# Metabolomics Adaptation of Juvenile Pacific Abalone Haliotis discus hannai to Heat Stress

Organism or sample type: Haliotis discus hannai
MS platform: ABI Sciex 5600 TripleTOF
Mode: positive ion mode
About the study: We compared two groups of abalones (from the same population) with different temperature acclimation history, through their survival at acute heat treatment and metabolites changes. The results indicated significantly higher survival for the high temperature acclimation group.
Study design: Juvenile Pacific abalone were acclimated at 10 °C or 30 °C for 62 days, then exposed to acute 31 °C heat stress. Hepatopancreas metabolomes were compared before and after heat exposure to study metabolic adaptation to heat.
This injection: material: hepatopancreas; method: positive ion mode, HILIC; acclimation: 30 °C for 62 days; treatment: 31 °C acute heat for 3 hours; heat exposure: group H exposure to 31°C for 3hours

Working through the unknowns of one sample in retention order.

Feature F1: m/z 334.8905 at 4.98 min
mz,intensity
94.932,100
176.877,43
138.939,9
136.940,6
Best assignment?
Reads as inorganic or metal-containing ion.

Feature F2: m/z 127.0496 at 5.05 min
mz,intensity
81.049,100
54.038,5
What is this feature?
Ion formula C5H7N2O2+; adduct and structure open. Much of the strong signal is not assigned to this ion.

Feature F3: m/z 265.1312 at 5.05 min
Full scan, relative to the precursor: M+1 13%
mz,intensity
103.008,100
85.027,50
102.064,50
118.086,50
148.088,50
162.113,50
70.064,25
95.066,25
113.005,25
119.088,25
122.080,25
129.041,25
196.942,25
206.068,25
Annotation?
Low-mass fragments fit 118.086 C5H12NO2+, 70.064 C4H8N+.

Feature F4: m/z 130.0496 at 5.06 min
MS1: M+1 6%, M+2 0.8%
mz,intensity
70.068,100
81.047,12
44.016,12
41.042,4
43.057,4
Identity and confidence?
Best ion formula, uncertain: C5H8NO3+. Much of the strong signal is not assigned to this ion.

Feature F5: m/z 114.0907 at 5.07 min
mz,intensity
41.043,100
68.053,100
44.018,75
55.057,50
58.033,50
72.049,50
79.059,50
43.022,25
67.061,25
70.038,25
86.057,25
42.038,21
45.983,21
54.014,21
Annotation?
Ion formula C6H12NO+; adduct and structure open. May be an in-source fragment. Much of the strong signal is not assigned to this ion.

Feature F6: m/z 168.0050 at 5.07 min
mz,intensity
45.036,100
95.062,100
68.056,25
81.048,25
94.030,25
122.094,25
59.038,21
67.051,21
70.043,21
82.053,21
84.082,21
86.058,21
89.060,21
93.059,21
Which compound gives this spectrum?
Best ion formula, uncertain: C5H7KNO3+. This ion alone may not settle the call. Much of the strong signal is not assigned to this ion.

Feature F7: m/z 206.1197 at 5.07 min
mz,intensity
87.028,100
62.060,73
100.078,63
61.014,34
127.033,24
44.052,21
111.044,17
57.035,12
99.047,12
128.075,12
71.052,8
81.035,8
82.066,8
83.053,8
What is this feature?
Mass differences fit C6H6 to 128.075. Low-mass fragments fit 100.078 C5H10NO+, 62.060 C2H8NO+, 57.035 C3H5O+. Tentative formulas, best first: C9H20NO2S+ 0.57.

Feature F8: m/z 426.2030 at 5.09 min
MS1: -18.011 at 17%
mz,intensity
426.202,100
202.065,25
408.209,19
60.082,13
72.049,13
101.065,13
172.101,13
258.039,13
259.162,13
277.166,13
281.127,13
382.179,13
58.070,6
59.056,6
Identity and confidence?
Low-mass fragments fit 60.082 C3H10N+.

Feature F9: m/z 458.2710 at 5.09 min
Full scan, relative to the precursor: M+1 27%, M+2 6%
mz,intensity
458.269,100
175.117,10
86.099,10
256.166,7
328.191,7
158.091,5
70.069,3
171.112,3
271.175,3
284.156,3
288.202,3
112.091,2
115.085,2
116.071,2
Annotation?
Low-mass fragments fit 116.071 C5H10NO2+, 86.099 C5H12N+.

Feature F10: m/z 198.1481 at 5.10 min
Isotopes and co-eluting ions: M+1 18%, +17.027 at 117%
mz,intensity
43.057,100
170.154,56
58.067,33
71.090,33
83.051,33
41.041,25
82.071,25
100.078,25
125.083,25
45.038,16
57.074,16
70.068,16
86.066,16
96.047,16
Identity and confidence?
Mass differences fit CO to 170.154. Assigned ions: 170.154 C10H20NO+, 83.051 C5H7O+, 58.067 C3H8N+. Best ion formula, uncertain: C11H20NO2+. Much of the strong signal is not assigned to this ion.

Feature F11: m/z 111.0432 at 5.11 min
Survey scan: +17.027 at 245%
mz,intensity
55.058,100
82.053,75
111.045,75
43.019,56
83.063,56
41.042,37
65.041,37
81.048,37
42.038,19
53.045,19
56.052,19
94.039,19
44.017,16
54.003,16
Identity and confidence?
Best ion formula, uncertain: C6H7O2+. May be an in-source fragment. Much of the strong signal is not assigned to this ion.

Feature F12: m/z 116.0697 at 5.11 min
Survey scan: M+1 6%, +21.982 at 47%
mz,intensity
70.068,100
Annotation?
Ion formula C5H10NO2+; adduct and structure open. This scan alone may not settle the call.

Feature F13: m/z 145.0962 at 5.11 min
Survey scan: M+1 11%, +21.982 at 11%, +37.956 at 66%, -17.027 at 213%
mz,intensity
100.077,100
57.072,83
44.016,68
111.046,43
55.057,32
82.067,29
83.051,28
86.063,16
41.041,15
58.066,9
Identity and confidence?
Mass differences fit CH3NO to 100.077. Peaks explained: 100.077 C5H10NO+, 82.067 C5H8N+. [M+H]+ of C6H12N2O2; a weak lead is Adipamide, NC(=O)CCCCC(N)=O or something close to it. Much of the strong signal is not assigned to this ion.

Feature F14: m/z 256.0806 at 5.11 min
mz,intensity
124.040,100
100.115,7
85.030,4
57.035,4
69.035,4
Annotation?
Mass differences fit C5H8O4 to 124.040. Likely ribosylnicotinic acid, O=C([O-])c1ccc[n+](C2OC(CO)C(O)C2O)c1 (C11H14NO6, [M]+).
Chance of each structure for C11H13NO6 [M]+: ribosylnicotinic acid, O=C([O-])c1ccc[n+](C2OC(CO)C(O)C2O)c1: 0.82; other: 0.18

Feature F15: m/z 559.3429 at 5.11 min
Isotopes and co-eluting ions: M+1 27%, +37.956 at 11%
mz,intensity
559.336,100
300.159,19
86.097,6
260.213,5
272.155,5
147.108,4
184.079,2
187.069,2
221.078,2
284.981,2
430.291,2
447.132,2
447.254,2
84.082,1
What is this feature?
Low-mass fragments fit 86.097 C5H12N+, 84.082 C5H10N+.

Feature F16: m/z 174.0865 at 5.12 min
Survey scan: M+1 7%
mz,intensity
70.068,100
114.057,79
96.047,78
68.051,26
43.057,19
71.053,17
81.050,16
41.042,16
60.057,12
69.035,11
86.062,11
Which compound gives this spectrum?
Unassigned.

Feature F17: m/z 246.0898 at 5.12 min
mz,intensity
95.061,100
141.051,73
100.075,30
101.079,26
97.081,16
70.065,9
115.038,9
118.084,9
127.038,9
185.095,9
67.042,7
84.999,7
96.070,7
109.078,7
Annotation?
Low-mass fragments fit 109.078 C6H9N2+, 70.065 C4H8N+.

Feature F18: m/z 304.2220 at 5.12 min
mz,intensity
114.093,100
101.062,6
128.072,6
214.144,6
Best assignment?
Best ion formula, uncertain: C14H30N3O4+.

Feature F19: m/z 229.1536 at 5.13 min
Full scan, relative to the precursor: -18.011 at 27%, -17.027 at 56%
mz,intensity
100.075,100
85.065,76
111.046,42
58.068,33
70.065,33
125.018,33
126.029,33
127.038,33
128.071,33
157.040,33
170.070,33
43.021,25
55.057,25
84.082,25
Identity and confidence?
Best ion formula, uncertain: C11H21N2O3+. The call may need more than this one scan.

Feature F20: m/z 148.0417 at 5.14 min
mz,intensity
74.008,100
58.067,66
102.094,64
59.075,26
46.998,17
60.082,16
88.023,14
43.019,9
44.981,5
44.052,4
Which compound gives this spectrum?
No confident match or formula.

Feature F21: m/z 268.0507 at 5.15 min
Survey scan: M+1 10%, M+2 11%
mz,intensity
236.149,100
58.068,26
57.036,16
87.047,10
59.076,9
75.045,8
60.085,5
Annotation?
Ion formula C9H15KN3O2S+; adduct and structure open. This ion alone may not settle the call. Much of the strong signal is not assigned to this ion.

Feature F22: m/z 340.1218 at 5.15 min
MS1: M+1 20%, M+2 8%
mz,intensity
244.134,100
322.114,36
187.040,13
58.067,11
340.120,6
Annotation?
Mass differences fit H2O to 322.114. Low-mass fragments fit 58.067 C3H8N+.

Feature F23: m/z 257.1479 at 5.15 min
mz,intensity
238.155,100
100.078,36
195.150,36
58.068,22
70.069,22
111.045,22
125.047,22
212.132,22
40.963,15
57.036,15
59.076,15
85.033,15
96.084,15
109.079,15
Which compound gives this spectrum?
Unknown.

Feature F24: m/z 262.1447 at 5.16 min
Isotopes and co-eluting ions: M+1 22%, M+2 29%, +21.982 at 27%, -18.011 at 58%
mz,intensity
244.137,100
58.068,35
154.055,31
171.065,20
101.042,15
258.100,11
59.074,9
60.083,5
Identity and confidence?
Mass differences fit H2O to 244.137. Best ion formula, uncertain: C15H20NO3+. Much of the strong signal is not assigned to this ion.

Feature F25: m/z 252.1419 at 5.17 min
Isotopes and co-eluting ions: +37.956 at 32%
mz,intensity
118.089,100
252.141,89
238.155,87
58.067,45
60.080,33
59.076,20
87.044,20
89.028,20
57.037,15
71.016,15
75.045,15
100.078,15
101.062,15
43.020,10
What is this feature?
Low-mass fragments fit 101.062 C5H9O2+, 87.044 C4H7O2+, 60.080 C3H10N+, 58.067 C3H8N+.

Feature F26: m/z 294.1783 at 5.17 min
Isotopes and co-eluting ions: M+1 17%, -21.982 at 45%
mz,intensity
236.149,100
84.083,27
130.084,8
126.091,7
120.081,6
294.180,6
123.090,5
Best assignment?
Ion C13H25N3NaO3+, likely [M+Na]+ of C13H25N3O3; structure open. This ion alone may not settle the call.

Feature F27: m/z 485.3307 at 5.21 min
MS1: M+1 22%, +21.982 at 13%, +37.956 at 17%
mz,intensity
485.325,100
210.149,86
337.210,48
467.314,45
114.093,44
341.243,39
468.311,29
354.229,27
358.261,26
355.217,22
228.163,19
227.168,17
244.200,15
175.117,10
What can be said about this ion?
Mass differences fit NH3 to 468.311. Low-mass fragments fit 114.093 C6H12NO+.

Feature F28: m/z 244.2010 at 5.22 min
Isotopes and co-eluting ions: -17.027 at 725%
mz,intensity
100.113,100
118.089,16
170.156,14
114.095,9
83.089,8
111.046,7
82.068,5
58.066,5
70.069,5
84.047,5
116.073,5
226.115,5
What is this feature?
Best ion formula, uncertain: C12H26N3O2+. This ion alone may not settle the call.

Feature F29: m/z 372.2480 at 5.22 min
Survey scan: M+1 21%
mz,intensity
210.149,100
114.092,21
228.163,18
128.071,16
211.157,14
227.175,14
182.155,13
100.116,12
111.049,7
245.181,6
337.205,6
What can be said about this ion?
Best ion formula, uncertain: C18H34N3O5+.
